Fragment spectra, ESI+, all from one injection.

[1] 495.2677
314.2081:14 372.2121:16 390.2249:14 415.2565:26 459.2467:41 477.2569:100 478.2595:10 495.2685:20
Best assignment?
Losses from the precursor: H2O to 477.2569, 2 H2O to 459.2467. Tentative formulas, best first: C23H40N2NaO8+, score 0.27. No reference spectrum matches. tR 247 s.

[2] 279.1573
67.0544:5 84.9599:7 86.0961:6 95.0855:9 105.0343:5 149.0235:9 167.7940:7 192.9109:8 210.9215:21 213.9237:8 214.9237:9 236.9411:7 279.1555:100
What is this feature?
Low-mass fragments fit 95.0855 C7H11+, 86.0961 C5H12N+, 67.0544 C5H7+. Possible markers: 86.0961 (leucine or isoleucine immonium). Formula: undetermined. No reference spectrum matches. tR 250 s.

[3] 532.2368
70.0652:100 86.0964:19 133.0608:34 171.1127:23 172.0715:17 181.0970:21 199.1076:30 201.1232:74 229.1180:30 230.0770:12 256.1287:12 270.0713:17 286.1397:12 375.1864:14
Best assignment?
Likely formula C20H33N7O10 ([M+H]+, ion C20H34N7O10+). Class: Polypeptides. Confidence 0.88. tR 129 s.
Structure candidates for C20H33N7O10 [M+H]+, most likely first: CC(C)CC(NC(=O)C(N)CC(=O)O)C(=O)NCC(=O)NC(CC(N)=O)C(=O)NC(CC(N)=O)C(=O)O (in silico) (0.15) | not listed (0.85)

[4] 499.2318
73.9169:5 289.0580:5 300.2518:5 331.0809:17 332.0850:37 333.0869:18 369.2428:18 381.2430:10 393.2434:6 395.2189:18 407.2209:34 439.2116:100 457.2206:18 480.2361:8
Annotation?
Losses from the precursor: C2H2O to 457.2206, C2H4O2 to 439.2116. Formula: undetermined. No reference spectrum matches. tR 281 s.

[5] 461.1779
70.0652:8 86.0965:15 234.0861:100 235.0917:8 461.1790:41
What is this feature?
Low-mass fragments fit 86.0965 C5H12N+, 70.0652 C4H8N+. Formula: undetermined. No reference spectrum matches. tR 228 s.

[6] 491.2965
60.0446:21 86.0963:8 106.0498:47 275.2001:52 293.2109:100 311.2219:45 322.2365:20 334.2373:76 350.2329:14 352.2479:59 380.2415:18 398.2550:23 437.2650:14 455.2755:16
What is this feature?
Losses from the precursor: 2 H2O to 455.2755, 3 H2O to 437.2650. Low-mass fragments fit 106.0498 C3H8NO3+, 86.0963 C5H12N+, 60.0446 C2H6NO+. Tentative formulas, best first: C23H43N2O9+, score 0.44. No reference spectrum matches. tR 223 s.

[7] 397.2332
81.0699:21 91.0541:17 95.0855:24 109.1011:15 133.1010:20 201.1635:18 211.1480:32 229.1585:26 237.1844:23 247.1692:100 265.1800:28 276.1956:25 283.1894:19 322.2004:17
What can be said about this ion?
Losses from the precursor: C2H5NO2 to 322.2004. Ion formula probably C20H33N2O6+. Confidence 0.53. tR 291 s.

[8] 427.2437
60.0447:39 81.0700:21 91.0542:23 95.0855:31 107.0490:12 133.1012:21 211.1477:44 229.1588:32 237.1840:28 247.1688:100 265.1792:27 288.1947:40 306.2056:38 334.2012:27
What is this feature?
Ion formula probably C21H35N2O7+. Confidence 0.55. tR 279 s.

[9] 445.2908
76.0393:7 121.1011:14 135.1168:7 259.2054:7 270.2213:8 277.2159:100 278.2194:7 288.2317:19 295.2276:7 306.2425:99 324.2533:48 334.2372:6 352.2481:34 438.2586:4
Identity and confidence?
Low-mass fragments fit 135.1168 C10H15+, 121.1011 C9H13+, 76.0393 C2H6NO2+. Tentative formulas, best first: C22H41N2O7+, score 0.74. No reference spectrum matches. tR 268 s.

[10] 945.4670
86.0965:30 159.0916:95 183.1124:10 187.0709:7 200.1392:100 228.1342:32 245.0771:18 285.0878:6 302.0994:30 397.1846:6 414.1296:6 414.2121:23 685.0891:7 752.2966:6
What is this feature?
Ion formula probably C46H66N8NaO12+. This ion alone may not settle the call. Confidence 0.50. tR 234 s.

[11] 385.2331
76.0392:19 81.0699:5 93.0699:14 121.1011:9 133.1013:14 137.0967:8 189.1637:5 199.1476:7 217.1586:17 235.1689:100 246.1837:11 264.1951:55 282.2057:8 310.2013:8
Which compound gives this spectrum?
Assigned ions: 264.1951 C16H26NO2+, 235.1689 C15H23O2+, 76.0392 C2H6NO2+. Ion formula probably C19H33N2O6+. Confidence 0.79. tR 277 s.

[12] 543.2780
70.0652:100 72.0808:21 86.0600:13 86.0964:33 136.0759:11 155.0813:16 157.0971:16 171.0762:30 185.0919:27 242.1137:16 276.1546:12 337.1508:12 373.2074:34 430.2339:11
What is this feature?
Ion formula probably C23H39N6O9+. This ion alone may not settle the call. Confidence 0.81. tR 169 s.

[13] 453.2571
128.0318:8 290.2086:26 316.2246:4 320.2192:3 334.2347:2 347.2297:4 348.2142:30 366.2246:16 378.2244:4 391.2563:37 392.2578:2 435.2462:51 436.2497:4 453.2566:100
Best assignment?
Losses from the precursor: H2O to 435.2462. Ion formula probably C21H38N2NaO7+. Confidence 0.54. tR 291 s.

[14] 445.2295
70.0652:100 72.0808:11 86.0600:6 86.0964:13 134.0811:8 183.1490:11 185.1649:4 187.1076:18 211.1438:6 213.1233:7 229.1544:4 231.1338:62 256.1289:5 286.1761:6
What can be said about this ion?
Ion formula probably C19H33N4O8+. Confidence 0.69. tR 165 s.

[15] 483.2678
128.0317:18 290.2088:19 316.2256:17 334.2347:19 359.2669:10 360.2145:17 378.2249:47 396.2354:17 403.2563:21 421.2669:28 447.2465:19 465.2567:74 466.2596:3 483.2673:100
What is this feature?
Losses from the precursor: H2O to 465.2567, 2 H2O to 447.2465. Ion formula probably C22H40N2NaO8+. This ion alone may not settle the call. Confidence 0.79. tR 280 s.

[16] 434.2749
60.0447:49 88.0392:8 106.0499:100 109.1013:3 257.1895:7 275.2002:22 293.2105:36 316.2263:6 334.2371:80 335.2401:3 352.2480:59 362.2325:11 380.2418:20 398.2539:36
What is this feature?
Losses from the precursor: 2 H2O to 398.2539. Ion formula probably C21H40NO8+. Confidence 0.55. tR 245 s.

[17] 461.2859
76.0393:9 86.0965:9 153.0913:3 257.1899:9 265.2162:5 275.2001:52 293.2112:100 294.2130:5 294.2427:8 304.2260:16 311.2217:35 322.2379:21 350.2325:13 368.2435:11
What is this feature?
Low-mass fragments fit 86.0965 C5H12N+, 76.0393 C2H6NO2+. Formula: undetermined. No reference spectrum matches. tR 231 s.

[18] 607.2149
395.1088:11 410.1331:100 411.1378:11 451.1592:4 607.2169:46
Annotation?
Likely formula C31H36O11 ([M+Na]+, ion C31H36NaO11+). Class: Furanoid lignans. Confidence 0.96. tR 274 s.
Structure candidates for C31H36O11 [M+Na]+, most likely first: buddlenol B, COc1cc(C(O)C(CO)Oc2c(OC)cc(C3Oc4c(OC)cc(C=CCO)cc4C3CO)cc2OC)ccc1O (0.25) | Hedyotol C, COc1cc(C(O)C(CO)Oc2c(OC)cc(C3OCC4C(c5ccc(O)c(OC)c5)OCC34)cc2OC)ccc1O (0.23) | not listed (0.52)

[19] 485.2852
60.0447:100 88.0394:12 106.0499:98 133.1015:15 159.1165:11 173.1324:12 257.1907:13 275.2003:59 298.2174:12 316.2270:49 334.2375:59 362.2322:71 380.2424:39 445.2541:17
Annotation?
Ion formula probably C24H41N2O8+. Confidence 0.80. tR 288 s.

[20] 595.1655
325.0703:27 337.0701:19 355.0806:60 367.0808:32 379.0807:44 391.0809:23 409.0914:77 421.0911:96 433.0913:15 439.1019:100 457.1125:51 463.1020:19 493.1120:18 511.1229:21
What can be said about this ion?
The ion is C27H31O15+. Some main peaks are unassigned, so the spectrum may be mixed. tR 187 s.

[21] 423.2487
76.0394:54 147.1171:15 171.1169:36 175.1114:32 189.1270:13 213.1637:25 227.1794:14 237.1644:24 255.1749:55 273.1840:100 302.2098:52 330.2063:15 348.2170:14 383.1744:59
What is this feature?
Losses from the precursor: C2H5NO2 to 348.2170. Low-mass fragments fit 171.1169 C13H15+, 147.1171 C11H15+, 76.0394 C2H6NO2+. Formula: undetermined. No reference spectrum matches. tR 248 s.

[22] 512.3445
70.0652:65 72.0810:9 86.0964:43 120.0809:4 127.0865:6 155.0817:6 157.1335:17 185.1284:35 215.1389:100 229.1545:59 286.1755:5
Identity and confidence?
Fragment formulas: 229.1545 C11H21N2O3+, 215.1389 C10H19N2O3+, 185.1284 C9H17N2O2+, 157.1335 C8H17N2O+, 86.0964 C5H12N+, 70.0652 C4H8N+. Ion formula probably C25H46N5O6+. Confidence 0.59. tR 219 s.

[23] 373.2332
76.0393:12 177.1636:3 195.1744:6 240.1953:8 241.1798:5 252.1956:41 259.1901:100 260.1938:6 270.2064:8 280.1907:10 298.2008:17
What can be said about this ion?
Losses from the precursor: C2H5NO2 to 298.2008. Fragments: 259.1901 C14H27O4+, 252.1956 C15H26NO2+. Ion formula probably C18H33N2O6+. Confidence 0.74. tR 270 s.

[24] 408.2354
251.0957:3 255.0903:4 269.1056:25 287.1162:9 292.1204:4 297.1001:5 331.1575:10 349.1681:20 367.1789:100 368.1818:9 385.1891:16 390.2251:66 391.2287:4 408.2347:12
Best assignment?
Losses from the precursor: H2O to 390.2251. Ion formula probably C20H35NNaO6+. This ion alone may not settle the call. Some main peaks are unassigned, so the spectrum may be mixed. tR 281 s.

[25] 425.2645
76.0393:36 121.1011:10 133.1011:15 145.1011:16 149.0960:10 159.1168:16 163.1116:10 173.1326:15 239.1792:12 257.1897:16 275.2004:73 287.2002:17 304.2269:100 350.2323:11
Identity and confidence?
Losses from the precursor: C2H5NO2 to 350.2323. Fragment formulas: 304.2269 C19H30NO2+, 287.2002 C19H27O2+, 275.2004 C18H27O2+, 76.0393 C2H6NO2+. Ion formula probably C22H37N2O6+. Confidence 0.58. tR 254 s.

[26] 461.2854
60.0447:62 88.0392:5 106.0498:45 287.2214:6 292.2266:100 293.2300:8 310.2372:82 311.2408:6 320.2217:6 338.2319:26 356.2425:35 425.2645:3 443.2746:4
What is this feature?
Ion formula probably C22H41N2O8+. Confidence 0.80. tR 280 s.

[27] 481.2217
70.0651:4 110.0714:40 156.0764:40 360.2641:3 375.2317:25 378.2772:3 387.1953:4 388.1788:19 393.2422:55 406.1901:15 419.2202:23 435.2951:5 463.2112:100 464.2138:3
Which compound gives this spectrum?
Losses from the precursor: H2O to 463.2112, C2H5NO2 to 406.1901. Low-mass fragments fit 156.0764 C6H10N3O2+, 110.0714 C5H8N3+. Possible markers: 110.0714 (histidine immonium). Formula: undetermined. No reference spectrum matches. tR 256 s.

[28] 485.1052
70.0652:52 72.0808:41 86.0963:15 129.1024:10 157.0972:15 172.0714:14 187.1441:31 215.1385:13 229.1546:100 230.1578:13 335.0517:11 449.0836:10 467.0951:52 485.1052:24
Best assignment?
Losses from the precursor: H2O to 467.0951. Low-mass fragments fit 172.0714 C6H10N3O3+, 157.0972 C7H13N2O2+, 86.0963 C5H12N+, 72.0808 C4H10N+, 70.0652 C4H8N+. Possible markers: 86.0963 (leucine or isoleucine immonium), 70.0652 (proline immonium). Tentative formulas, best first: C20H25N2O8S2+, score 0.15. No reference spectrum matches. tR 207 s.

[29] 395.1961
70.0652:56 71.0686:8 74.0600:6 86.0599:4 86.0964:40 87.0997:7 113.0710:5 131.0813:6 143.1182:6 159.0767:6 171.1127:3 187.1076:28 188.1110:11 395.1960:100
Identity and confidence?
Main product ions: 187.1076 C8H15N2O3+, 131.0813 C5H11N2O2+, 86.0964 C5H12N+, 70.0652 C4H8N+. Ion formula probably C23H27N2O4+. Confidence 0.53. tR 186 s.

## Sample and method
Species named by the depositors: Mammalia
Mass spectrometer: Q Exactive
Material: in vitro digested food
Extract: 50% methanol
Method: LC-MS/MS, Q Exactive, DDA
Title: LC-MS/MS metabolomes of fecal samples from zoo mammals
